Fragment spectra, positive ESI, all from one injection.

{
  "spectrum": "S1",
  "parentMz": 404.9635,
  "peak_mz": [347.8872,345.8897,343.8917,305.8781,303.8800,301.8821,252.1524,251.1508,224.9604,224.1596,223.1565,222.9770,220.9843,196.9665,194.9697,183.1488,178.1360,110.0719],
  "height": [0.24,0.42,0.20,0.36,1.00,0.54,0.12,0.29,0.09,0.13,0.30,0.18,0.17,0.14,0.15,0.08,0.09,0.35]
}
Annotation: Likely inorganic or metal-containing ion. Elutes at 4.4 min.

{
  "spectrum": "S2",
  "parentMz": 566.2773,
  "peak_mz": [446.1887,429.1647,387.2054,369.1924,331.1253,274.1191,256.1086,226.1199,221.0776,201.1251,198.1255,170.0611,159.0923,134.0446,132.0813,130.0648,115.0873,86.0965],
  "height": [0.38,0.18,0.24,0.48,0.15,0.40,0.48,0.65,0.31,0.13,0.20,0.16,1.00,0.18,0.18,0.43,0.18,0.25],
  "ion": ["C29H24N3O2+","","C20H27N4O4+","C20H25N4O3+","C24H15N2+","C14H16N3O3+","C14H14N3O2+","C10H16N3O3+","","C9H17N2O3+","","C11H8NO+","C10H11N2+","C4H8NO4+","C9H10N+","C9H8N+","C5H11N2O+","C5H12N+"]
}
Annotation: Best ion formula, uncertain: C33H36N5O4+. Elutes at 4.4 min.

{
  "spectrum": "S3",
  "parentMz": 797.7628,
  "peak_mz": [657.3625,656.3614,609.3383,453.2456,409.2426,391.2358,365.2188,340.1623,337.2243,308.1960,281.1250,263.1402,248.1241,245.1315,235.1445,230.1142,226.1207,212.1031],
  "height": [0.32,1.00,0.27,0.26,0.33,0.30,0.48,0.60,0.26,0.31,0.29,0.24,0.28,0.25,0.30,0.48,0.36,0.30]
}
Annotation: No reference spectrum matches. No formula scored well. Elutes at 4.4 min.

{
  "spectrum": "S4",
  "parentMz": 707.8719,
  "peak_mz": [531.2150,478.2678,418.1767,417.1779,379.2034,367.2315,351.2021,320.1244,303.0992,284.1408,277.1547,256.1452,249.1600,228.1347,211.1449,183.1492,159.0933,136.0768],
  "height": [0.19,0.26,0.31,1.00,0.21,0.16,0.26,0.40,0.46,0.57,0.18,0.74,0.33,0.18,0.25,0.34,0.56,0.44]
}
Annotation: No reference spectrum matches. No formula scored well. Low-mass fragments fit 136.0768 C8H10NO+. Possible markers: 136.0768 (tyrosine immonium). Elutes at 4.5 min.

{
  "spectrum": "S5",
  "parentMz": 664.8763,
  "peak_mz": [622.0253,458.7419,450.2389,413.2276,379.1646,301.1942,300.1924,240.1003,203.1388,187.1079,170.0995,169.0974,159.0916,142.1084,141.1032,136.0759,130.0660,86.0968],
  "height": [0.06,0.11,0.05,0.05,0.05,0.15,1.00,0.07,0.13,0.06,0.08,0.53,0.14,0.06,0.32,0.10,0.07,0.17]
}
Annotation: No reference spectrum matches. No formula scored well. Low-mass fragments fit 159.0916 C10H11N2+, 141.1032 C7H13N2O+, 130.0660 C9H8N+, 86.0968 C5H12N+. Possible markers: 86.0968 (leucine or isoleucine immonium). Elutes at 4.5 min.

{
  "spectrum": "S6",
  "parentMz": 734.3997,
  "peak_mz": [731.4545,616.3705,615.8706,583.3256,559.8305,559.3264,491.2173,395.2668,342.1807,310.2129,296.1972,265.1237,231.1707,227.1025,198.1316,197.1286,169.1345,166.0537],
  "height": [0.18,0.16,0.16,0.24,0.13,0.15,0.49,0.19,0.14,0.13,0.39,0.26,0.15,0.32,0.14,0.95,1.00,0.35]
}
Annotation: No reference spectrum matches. No formula scored well. Low-mass fragments fit 169.1345 C9H17N2O+. Elutes at 4.5 min.

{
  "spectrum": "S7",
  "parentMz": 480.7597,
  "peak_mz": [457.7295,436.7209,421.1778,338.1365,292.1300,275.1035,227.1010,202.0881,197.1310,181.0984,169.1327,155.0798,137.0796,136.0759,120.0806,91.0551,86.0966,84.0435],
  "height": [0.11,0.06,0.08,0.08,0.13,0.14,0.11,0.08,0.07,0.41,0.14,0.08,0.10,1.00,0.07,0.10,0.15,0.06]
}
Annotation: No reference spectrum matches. No formula scored well. Low-mass fragments fit 120.0806 C8H10N+, 91.0551 C7H7+, 86.0966 C5H12N+. Elutes at 4.5 min.

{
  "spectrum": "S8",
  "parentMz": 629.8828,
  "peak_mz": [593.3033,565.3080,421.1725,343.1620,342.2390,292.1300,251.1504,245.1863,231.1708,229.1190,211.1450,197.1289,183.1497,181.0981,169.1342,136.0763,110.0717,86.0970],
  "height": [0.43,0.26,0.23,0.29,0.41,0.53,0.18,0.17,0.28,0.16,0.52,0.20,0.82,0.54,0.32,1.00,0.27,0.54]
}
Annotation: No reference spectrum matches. No formula scored well. Low-mass fragments fit 136.0763 C8H10NO+, 110.0717 C5H8N3+, 86.0970 C5H12N+. Possible markers: 136.0763 (tyrosine immonium), 110.0717 (histidine immonium), 86.0970 (leucine or isoleucine immonium). Elutes at 4.5 min.

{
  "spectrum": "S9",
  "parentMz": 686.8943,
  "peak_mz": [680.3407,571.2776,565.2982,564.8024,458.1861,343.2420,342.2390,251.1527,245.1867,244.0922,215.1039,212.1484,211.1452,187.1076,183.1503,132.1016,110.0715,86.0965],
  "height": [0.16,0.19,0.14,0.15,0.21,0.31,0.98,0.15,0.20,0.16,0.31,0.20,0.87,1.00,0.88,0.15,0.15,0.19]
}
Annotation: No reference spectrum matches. No formula scored well. Low-mass fragments fit 110.0715 C5H8N3+, 86.0965 C5H12N+. Possible markers: 86.0965 (leucine or isoleucine immonium). Elutes at 4.6 min.

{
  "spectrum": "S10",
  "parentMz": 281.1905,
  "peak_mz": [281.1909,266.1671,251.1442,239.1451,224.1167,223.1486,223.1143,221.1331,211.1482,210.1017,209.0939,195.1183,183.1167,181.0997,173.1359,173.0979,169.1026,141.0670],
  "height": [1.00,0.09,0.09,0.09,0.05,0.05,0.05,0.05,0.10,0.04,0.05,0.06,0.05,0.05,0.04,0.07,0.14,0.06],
  "ion": ["C20H25O+ (precursor)","C19H22O+•","C18H19O+","C17H19O+","","C17H19+","","C17H17+","C16H19+","","","C15H15+","C14H15+","","","","C13H13+",""]
}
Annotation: Best ion formula, uncertain: C20H25O+. Elutes at 4.9 min.
Chance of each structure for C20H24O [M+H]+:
C=C1CC2=C(CCC3C2=CCC3C)C2(C)CCC(=O)C=C12: 0.16
CC1CC=C2C3=C(CCC21C)C1(C)CCC(=O)C=C1C=C3: 0.10
something else: 0.74

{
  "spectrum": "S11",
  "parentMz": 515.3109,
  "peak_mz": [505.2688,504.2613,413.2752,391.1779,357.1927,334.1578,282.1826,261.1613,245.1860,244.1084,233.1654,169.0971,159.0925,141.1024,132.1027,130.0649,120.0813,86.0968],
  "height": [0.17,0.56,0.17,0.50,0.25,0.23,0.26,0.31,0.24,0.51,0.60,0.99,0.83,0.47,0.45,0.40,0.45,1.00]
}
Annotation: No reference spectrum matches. No formula scored well. Low-mass fragments fit 159.0925 C10H11N2+, 132.1027 C6H14NO2+, 130.0649 C9H8N+, 120.0813 C8H10N+, 86.0968 C5H12N+. Possible markers: 159.0925 (tryptophan immonium), 130.0649 (indole methylene), 120.0813 (phenylalanine immonium). Elutes at 5.0 min.

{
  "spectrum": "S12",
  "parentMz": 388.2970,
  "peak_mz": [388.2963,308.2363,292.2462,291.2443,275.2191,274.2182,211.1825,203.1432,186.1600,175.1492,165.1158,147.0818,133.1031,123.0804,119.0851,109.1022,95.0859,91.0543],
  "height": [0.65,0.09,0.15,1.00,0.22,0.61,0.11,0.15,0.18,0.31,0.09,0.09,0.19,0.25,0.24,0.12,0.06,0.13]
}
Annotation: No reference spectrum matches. Tentative formulas, best first: C23H38N3O2+ 0.25. Low-mass fragments fit 109.1022 C8H13+, 95.0859 C7H11+, 91.0543 C7H7+. Elutes at 5.0 min.

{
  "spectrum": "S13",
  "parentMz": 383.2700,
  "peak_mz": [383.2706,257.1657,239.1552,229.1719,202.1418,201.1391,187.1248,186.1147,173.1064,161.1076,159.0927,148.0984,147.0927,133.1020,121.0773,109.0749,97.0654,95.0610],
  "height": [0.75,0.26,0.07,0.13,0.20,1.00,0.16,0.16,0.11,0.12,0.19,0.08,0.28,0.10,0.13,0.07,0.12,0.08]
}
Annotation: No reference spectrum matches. Tentative formulas, best first: C24H35N2O2+ 0.47. Low-mass fragments fit 161.1076 C10H13N2+, 159.0927 C10H11N2+, 147.0927 C9H11N2+, 133.1020 C10H13+, 97.0654 C6H9O+, 95.0610 C5H7N2+. Possible markers: 159.0927 (tryptophan immonium). Elutes at 5.3 min.

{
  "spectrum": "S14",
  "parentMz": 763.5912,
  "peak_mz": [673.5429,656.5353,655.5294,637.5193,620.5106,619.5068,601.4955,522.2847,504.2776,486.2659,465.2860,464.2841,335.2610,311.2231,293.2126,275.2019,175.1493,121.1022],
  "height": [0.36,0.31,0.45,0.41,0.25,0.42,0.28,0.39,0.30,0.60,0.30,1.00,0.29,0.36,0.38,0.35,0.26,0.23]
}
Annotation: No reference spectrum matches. No formula scored well. Low-mass fragments fit 121.1022 C9H13+. Elutes at 5.4 min.

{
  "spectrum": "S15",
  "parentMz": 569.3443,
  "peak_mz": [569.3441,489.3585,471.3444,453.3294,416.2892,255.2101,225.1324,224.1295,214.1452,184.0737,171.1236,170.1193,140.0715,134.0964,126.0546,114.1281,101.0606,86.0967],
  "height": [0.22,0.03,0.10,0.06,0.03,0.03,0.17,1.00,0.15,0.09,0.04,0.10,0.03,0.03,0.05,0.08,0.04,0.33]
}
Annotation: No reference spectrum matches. No formula scored well. Low-mass fragments fit 114.1281 C7H16N+, 86.0967 C5H12N+. Elutes at 5.8 min.

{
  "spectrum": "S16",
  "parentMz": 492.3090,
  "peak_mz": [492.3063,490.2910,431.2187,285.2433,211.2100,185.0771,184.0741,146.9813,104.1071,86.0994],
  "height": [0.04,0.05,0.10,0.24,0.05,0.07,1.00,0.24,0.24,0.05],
  "ion": ["C24H47NO7P+ (precursor)","","","C17H33O3+","","","C5H15NO4P+","","C5H14NO+",""]
}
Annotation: Likely the lipid LPC 16:2 (C24H46NO7P, [M+H]+). Elutes at 5.8 min.

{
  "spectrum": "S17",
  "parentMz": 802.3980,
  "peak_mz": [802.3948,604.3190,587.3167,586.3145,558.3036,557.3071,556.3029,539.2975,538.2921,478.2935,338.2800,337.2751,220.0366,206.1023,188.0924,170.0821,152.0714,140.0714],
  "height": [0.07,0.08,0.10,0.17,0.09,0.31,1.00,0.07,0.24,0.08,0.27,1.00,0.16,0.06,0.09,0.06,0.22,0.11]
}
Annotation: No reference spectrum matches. No formula scored well. Low-mass fragments fit 170.0821 C8H12NO3+, 152.0714 C8H10NO2+, 140.0714 C7H10NO2+. Elutes at 5.9 min.

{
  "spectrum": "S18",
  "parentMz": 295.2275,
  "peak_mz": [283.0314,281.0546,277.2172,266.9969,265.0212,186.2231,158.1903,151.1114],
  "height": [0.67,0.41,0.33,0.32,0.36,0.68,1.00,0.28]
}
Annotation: Best ion formula, uncertain: C18H31O3+. Another ion of the same compound would help confirm this. Some main peaks are unassigned, so the spectrum may be mixed. Elutes at 6.3 min.

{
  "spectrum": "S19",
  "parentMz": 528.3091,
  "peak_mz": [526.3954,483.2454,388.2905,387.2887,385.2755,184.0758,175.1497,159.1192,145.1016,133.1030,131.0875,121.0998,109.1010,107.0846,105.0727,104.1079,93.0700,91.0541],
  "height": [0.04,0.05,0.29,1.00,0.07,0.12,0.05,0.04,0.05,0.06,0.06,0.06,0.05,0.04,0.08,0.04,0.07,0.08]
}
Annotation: Best ion formula, uncertain: C27H47NO7P+. A better scan would help confirm this. Elutes at 6.5 min.

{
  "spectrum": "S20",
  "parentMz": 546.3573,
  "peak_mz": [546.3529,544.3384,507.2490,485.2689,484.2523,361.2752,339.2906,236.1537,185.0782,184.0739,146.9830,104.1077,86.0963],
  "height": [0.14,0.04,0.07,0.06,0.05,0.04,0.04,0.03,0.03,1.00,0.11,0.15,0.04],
  "ion": ["C28H53NO7P+ (precursor)","","","","","C23H37O3+","C21H39O3+","","","C5H15NO4P+","","C5H14NO+","C5H12N+"]
}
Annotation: Likely the lipid LPC 20:3 (C28H52NO7P, [M+H]+). Elutes at 6.5 min.

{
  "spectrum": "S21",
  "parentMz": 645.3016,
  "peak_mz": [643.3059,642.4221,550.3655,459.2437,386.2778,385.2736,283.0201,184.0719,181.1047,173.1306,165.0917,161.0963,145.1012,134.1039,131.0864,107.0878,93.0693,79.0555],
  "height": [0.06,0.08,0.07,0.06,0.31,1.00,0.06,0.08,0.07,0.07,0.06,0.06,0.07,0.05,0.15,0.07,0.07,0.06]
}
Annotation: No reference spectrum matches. No formula scored well. Low-mass fragments fit 145.1012 C11H13+, 131.0864 C10H11+. Elutes at 6.5 min.

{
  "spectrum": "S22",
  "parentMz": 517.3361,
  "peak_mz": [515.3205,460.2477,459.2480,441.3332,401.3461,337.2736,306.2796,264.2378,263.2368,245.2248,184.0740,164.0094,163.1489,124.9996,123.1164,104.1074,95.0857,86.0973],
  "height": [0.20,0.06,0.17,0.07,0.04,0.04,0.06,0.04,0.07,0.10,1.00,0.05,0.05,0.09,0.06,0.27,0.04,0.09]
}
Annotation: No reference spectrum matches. No formula scored well. Low-mass fragments fit 104.1074 C5H14NO+, 86.0973 C5H12N+. Possible markers: 104.1074 (choline). Elutes at 6.7 min.

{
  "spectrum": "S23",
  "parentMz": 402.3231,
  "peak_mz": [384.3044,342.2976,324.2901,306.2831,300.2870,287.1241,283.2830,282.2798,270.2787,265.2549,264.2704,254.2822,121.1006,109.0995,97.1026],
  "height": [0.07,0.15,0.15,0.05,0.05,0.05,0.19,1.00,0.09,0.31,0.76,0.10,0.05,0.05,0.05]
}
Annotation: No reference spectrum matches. Tentative formulas, best first: C22H44NO5+ 0.64. If C22H44NO5+: fragments: 324.2901 C20H38NO2+, 282.2798 C18H36NO+, 265.2549 C18H33O+, 264.2704 C18H34N+. Elutes at 7.2 min.

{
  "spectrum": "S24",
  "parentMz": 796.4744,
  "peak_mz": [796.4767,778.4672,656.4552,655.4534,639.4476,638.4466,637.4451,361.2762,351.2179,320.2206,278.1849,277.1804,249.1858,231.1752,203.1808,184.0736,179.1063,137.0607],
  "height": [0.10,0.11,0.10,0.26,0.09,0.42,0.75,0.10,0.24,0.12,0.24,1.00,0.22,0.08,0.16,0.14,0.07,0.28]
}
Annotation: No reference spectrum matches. No formula scored well. Mass differences fit H2O to 778.4672. Low-mass fragments fit 137.0607 C8H9O2+. Elutes at 7.4 min.

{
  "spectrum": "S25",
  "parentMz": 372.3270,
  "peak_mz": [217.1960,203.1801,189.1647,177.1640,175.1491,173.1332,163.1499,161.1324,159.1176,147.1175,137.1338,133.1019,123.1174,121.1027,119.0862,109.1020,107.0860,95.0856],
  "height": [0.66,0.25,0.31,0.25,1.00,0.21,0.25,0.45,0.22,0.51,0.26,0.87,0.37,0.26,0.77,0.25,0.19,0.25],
  "ion": ["C16H25+","C15H23+","C14H21+","C13H21+","C13H19+","C13H17+","","C12H17+","C12H15+","C11H15+","C10H17+","C10H13+","C9H15+","","C9H11+","C8H13+","C8H11+","C7H11+"]
}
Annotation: Best ion formula, uncertain: C25H42NO+. Elutes at 7.5 min.

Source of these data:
Organism: Kyphosus
Acquired on: maXis
Run details: material: gut digesta; method: polar C18, ESI positive, DDA, maXis HD; extract: 50% MeOH/H2O; gut section: stomach
Study: Fishgut Samples from Kona June 2019
Tags: fish, gut, GI tract, pyloric caecum, stomach
